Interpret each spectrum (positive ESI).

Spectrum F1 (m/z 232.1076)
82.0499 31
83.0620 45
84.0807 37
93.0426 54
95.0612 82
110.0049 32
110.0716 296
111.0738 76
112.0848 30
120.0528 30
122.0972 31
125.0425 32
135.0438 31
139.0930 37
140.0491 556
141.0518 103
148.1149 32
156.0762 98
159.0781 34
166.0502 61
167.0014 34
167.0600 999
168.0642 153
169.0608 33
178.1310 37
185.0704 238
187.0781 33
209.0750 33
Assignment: Tentative formulas, best first: C12H14N3O2+ 0.76. The first would be C12H13N3O2 as [M+H]+. Under C12H14N3O2+: assigned ions: 185.0704 C11H9N2O+, 167.0600 C11H7N2+, 156.0762 C6H10N3O2+, 140.0491 C10H6N+, 110.0716 C5H8N3+, 95.0612 C5H7N2+, 83.0620 C4H7N2+. Retention 280 s.

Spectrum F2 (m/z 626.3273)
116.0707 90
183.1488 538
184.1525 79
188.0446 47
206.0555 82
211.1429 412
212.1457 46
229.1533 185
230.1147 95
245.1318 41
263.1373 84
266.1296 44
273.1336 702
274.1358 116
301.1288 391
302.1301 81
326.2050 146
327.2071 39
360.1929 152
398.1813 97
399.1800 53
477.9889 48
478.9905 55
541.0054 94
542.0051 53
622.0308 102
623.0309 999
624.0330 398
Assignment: Likely formula C31H43N7O7 ([M+H]+, ion C31H44N7O7+). Confidence 0.93. Retention 281 s.
Fragment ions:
  m/z 266.1296 C16H16N3O+
  m/z 245.1318 C19H17+
  m/z 229.1533 C11H21N2O3+
  m/z 206.0555 C9H8N3O3+
  m/z 188.0446 C9H6N3O2+
  m/z 183.1488 C10H19N2O+
  m/z 116.0707 C5H10NO2+

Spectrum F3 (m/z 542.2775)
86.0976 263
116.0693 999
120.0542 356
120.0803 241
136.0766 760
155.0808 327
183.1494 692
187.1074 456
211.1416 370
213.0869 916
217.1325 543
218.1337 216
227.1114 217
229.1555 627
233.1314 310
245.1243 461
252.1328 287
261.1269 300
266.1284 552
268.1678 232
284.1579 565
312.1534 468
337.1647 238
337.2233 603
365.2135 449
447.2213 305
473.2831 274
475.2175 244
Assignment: Small ions: 116.0693 C5H10NO2+, 86.0976 C5H12N+. Often a marker: 86.0976 (leucine or isoleucine immonium); isomers are possible. Retention 281 s.

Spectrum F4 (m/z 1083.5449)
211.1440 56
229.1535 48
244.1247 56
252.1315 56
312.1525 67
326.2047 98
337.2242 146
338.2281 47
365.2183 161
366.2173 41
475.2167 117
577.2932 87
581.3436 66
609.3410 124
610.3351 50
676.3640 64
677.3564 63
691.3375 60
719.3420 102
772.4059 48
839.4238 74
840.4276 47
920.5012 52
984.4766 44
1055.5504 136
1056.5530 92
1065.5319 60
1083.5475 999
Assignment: Best ion formula, uncertain: C55H75N10O13+. Confidence 0.51. Retention 283 s.
Fragment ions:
  m/z 1083.5475 C55H75N10O13+ (precursor)
  m/z 1065.5319 C55H73N10O12+
  m/z 1056.5530 C54H74N9O13+

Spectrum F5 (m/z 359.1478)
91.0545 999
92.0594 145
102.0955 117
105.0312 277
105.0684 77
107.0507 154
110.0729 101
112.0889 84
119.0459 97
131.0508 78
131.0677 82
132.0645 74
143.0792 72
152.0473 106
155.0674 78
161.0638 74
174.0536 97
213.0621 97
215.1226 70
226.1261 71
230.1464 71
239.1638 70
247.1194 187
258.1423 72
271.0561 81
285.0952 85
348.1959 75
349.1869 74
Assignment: Likely formula C20H22O6 ([M+H]+, ion C20H23O6+). Confidence 0.77. Retention 285 s.
Ranked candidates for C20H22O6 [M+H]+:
  0.30 OCC(O)C1OC(c2ccccc2)OC2COC(c3ccccc3)OC21
  0.16 OCC1OC(c2ccccc2)OC2C(CO)OC(c3ccccc3)OC12
  0.07 OCC1OC(c2ccccc2)OC(CO)C2OC(c3ccccc3)OC12
  0.05 OCC1OC(c2ccccc2)OC1C1OC(c2ccccc2)OC1CO
  0.42 something else
Fragment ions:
  m/z 131.0508 C9H7O+
  m/z 107.0507 C7H7O+
  m/z 105.0684 C8H9+
  m/z 91.0545 C7H7+

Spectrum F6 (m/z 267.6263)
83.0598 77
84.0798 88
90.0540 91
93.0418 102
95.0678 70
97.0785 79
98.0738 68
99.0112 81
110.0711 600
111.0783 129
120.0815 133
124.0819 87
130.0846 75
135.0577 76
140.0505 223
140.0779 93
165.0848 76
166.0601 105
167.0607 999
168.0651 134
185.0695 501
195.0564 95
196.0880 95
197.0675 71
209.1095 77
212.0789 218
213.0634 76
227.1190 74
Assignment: No annotation. Retention 286 s.

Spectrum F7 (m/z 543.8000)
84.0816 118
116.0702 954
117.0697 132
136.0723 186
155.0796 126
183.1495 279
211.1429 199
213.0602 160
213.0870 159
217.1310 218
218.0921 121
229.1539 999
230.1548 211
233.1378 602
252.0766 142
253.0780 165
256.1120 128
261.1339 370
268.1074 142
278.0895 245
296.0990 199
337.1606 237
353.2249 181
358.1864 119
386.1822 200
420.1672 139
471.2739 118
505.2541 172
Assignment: Small ions: 116.0702 C5H10NO2+, 84.0816 C5H10N+. Retention 286 s.

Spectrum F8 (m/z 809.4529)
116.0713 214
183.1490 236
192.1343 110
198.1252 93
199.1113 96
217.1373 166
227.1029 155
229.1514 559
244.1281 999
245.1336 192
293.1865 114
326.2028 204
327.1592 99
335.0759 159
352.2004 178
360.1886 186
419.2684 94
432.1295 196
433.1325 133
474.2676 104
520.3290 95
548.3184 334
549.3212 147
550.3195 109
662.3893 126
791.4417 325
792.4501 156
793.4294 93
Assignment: Losses from the precursor: H2O to 791.4417. Small ions: 116.0713 C5H10NO2+. Retention 289 s.

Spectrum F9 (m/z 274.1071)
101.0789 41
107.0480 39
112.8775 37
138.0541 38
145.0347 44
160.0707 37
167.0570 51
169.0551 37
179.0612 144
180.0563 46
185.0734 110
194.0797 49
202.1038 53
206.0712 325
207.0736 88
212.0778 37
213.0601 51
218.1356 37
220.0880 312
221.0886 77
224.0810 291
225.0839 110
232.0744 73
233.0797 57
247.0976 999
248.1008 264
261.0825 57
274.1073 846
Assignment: Likely formula C16H11N5 ([M+H]+, ion C16H12N5+). This scan alone may not settle the call. Confidence 0.73. Retention 290 s.
Fragment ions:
  m/z 274.1073 C16H12N5+ (precursor)
  m/z 247.0976 C15H11N4+
  m/z 233.0797 C14H9N4+
  m/z 220.0880 C14H10N3+
  m/z 206.0712 C13H8N3+
  m/z 180.0563 C11H6N3+
  m/z 179.0612 C12H7N2+

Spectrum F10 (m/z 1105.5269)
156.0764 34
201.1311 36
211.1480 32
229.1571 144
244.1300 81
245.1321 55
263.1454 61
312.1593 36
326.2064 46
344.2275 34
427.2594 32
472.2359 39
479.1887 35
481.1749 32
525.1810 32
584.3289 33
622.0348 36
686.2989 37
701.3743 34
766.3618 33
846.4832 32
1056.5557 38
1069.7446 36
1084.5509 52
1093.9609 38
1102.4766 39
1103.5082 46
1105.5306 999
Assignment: Not annotated. Retention 290 s.

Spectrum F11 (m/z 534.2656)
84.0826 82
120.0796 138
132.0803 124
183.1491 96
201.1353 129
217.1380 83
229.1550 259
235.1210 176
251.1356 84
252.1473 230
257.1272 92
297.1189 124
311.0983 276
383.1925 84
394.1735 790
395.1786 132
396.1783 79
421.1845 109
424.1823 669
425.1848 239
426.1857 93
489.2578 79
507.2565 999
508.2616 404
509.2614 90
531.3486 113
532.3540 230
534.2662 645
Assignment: Best ion formula, uncertain: C27H37N5NaO5+. This ion alone may not settle the call. Confidence 0.73. Retention 293 s.
Fragment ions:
  m/z 534.2662 C27H37N5NaO5+ (precursor)
  m/z 507.2565 C26H36N4NaO5+
  m/z 311.0983 C15H16N2NaO4+
  m/z 84.0826 C5H10N+

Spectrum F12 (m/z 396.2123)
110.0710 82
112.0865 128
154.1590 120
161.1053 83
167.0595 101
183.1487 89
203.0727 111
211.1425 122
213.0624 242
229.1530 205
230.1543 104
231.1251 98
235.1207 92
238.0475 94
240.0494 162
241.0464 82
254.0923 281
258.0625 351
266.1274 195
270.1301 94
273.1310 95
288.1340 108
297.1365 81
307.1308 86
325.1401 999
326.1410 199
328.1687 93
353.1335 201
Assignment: Small ions: 154.1590 C10H20N+. Retention 294 s.

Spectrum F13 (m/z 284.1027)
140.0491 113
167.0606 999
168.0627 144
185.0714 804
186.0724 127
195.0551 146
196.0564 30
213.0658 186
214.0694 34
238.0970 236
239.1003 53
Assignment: Tentatively 2-(9H-pyrido[3,4-b]indole-3-carbonylamino)propanoic acid, CC(NC(=O)c1cc2c(cn1)[nH]c1ccccc12)C(=O)O (C15H13N3O3, [M+H]+). Confidence 0.51. Retention 295 s.
Ranked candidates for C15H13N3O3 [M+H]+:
  0.51 2-(9H-pyrido[3,4-b]indole-3-carbonylamino)propanoic acid, CC(NC(=O)c1cc2c(cn1)[nH]c1ccccc12)C(=O)O
  0.08 CC(NC(=O)c1nccc2c1[nH]c1ccccc12)C(=O)O (in silico)
  0.41 something else
Fragment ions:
  m/z 238.0970 C14H12N3O+
  m/z 213.0658 C12H9N2O2+
  m/z 195.0551 C12H7N2O+
  m/z 185.0714 C11H9N2O+
  m/z 167.0606 C11H7N2+
  m/z 140.0491 C10H6N+

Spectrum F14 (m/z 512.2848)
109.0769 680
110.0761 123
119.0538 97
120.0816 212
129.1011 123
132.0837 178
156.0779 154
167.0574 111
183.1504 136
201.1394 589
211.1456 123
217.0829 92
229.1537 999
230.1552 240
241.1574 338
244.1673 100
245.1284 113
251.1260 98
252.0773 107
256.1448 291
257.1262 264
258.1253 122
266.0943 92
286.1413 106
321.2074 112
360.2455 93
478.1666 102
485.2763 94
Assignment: Likely formula C27H37N5O5 ([M+H]+, ion C27H38N5O5+). This scan alone may not settle the call. Confidence 0.72. Retention 295 s.
Fragment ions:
  m/z 485.2763 C26H37N4O5+
  m/z 256.1448 C15H18N3O+
  m/z 252.0773 C14H10N3O2+
  m/z 251.1260 C14H19O4+
  m/z 245.1284 C14H17N2O2+
  m/z 229.1537 C11H21N2O3+
  m/z 217.0829 C8H13N2O5+
  m/z 211.1456 C11H19N2O2+
  m/z 201.1394 C13H17N2+
  m/z 183.1504 C10H19N2O+
  m/z 167.0574 C6H7N4O2+
  m/z 156.0779 C6H10N3O2+
  m/z 120.0816 C8H10N+
  m/z 109.0769 C6H9N2+

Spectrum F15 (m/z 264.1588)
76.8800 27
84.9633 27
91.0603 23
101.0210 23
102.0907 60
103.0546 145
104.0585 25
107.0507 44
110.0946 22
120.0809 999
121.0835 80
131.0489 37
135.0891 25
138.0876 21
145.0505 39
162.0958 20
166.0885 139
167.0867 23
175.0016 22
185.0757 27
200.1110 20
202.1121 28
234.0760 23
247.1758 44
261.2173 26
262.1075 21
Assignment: Tentatively 2-(4-methylpentanoylamino)-3-phenylpropanoic acid, CC(C)CCC(=O)NC(Cc1ccccc1)C(=O)O or a related isomer (C15H21NO3, [M+H]+). Confidence 0.52. Retention 296 s.
Fragment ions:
  m/z 120.0809 C8H10N+
  m/z 107.0507 C7H7O+
  m/z 103.0546 C8H7+
  m/z 102.0907 C5H12NO+

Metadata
Source given for the study: environmental samples
MS platform: maXis
Preparation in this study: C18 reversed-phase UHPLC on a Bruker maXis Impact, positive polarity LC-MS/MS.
Setting: cave
Material: bacterial isolate
Title: Cave Bacteria Metabolic Profiling
Keywords: Cave Bacteria
